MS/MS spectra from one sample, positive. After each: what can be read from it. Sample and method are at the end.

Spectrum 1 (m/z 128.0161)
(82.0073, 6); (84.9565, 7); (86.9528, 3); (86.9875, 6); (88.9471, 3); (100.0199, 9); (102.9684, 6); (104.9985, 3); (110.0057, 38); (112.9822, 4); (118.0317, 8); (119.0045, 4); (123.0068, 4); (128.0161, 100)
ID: Tentatively Pyrithione, On1ccccc1=S (C5H5NOS, [M+H]+). It comes off at 0.2 min.
Possible structures for C5H5NOS [M+H]+ (probability): Pyrithione, On1ccccc1=S: 65% | other: 35%
Assigned peaks: 100.0199 C4H6NS+ (CO lost) | 110.0057 C5H4NS+ (H2O lost) | 128.0161 C5H6NOS+ (precursor)

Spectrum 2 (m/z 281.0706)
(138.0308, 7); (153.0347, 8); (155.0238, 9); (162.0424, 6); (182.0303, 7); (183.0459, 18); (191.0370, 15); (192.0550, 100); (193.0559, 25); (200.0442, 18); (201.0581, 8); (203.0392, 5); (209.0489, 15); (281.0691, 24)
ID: Probably not a sample metabolite as such: calcium adduct ion, CaC12H17O5+. It comes off at 0.2 min.

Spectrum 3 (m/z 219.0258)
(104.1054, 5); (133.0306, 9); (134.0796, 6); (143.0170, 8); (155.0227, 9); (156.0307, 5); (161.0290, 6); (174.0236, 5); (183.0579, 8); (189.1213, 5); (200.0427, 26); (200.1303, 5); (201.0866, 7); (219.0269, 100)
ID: Unknown. It comes off at 0.2 min.

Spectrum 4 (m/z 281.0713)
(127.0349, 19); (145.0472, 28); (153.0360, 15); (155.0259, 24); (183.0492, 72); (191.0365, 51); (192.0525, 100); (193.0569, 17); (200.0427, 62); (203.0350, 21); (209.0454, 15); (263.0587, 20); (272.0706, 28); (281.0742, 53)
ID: Neutral losses: H2O to 263.0587. Formula candidates: C11H13N4O3S+ (score 0.13, explains 83%). It comes off at 0.3 min.

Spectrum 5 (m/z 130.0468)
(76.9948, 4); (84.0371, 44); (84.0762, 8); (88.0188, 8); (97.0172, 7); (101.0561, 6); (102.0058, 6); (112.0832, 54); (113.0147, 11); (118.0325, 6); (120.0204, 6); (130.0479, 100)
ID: Ion formula probably C3H9NNaO3+. A better scan would help confirm this. It comes off at 0.3 min.

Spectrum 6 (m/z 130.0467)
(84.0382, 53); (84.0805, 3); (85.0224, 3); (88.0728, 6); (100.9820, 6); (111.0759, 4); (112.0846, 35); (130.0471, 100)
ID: The ion is C3H9NNaO3+. A better scan would help confirm this. It comes off at 0.3 min.

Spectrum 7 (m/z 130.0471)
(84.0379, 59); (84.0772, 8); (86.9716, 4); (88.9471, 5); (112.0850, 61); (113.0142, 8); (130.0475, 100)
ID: The ion is C3H9NNaO3+. A better scan would help confirm this. It comes off at 0.3 min.

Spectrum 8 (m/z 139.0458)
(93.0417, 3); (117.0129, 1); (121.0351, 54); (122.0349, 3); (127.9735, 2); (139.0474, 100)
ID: Ion formula probably C4H8N2NaO2+. It comes off at 0.3 min.
Assigned peaks: 93.0417 C3H6N2Na+ (CH2O2 lost) | 121.0351 C4H6N2NaO+ (H2O lost) | 139.0474 C4H8N2NaO2+ (precursor)

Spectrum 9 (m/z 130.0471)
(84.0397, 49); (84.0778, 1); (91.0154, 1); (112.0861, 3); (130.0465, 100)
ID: The ion is C3H9NNaO3+. A better scan would help confirm this. It comes off at 0.3 min.

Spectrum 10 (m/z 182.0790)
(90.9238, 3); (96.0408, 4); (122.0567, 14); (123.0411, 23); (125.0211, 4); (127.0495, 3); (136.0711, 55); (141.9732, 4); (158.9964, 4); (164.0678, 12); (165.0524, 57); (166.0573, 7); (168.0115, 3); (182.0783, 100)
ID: The ion is C9H12NO3+. A better scan would help confirm this. It comes off at 0.3 min.

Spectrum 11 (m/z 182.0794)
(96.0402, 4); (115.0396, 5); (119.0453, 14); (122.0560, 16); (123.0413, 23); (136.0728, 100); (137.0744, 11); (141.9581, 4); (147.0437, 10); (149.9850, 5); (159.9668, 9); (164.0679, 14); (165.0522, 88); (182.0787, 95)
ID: The ion is C9H12NO3+. A better scan would help confirm this. It comes off at 0.3 min.

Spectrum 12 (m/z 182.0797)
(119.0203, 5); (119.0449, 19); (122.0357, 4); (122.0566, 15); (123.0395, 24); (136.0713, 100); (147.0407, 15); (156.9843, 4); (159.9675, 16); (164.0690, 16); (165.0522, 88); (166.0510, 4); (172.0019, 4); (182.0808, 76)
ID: The ion is C9H12NO3+. A better scan would help confirm this. It comes off at 0.4 min.

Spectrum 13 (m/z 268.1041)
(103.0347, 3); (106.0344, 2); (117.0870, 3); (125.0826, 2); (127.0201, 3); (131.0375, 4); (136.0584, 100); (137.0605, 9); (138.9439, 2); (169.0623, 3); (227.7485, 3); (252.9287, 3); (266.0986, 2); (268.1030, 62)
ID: Ion formula probably C10H14N5O4+. It comes off at 0.4 min.
Possible structures for C10H13N5O4 [M+H]+ (probability): Adenosine, Nc1ncnc2c1ncn2C1OC(CO)C(O)C1O: 26% | 2-(6-aminopurin-9-yl)-5-methoxyoxolane-3,4-diol, COC1OC(n2cnc3c(N)ncnc32)C(O)C1O: 4% | other: 70%

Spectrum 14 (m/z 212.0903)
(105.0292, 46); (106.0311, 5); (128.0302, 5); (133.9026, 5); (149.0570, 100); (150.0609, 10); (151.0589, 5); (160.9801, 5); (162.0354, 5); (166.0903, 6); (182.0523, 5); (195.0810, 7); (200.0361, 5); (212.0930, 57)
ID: Ion formula probably C10H14NO4+. Some main peaks are unassigned, so the spectrum may be mixed. It comes off at 0.4 min.

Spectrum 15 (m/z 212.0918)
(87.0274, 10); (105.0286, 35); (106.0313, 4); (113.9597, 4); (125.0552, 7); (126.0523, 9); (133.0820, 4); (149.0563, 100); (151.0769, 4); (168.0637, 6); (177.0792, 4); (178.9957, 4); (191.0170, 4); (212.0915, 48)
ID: Ion C10H14NO4+, likely [M+NH4]+ of C10H10O4; structure open. Some main peaks are unassigned, so the spectrum may be mixed. It comes off at 0.4 min.

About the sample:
Source: Homo sapiens
MS platform: maXis
Clinical group: healthy
Material: skin
Study: DrugMetabolism
MassIVE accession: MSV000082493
